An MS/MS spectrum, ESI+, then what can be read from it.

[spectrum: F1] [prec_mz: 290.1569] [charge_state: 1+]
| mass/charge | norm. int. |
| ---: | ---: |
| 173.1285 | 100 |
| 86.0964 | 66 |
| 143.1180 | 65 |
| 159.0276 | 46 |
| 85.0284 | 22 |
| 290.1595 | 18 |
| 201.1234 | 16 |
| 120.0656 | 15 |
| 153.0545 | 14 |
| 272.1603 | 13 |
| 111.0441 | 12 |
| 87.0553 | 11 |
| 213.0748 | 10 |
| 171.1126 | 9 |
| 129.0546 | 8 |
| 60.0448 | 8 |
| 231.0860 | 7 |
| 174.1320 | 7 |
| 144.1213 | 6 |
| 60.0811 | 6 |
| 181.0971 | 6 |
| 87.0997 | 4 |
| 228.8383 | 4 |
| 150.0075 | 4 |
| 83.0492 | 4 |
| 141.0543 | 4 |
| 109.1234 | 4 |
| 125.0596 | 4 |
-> Small ions: 173.1285 C8H17N2O2+, 171.1126 C8H15N2O2+, 143.1180 C7H15N2O+, 120.0656 C4H10NO3+, 87.0553 C3H7N2O+, 86.0964 C5H12N+, 85.0284 C4H5O2+, 60.0811 C3H10N+, 60.0448 C2H6NO+. Possible markers: 86.0964 (leucine or isoleucine immonium), 85.0284 (the acylcarnitine marker). RT 0.6 min.

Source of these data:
Sample origin: Mus sp.
Instrument: Q Exactive
Material: small intestine lumen contents
Study: Mice GI lumen contents
Keywords: Metabolomics, Mice, Mice GI contents
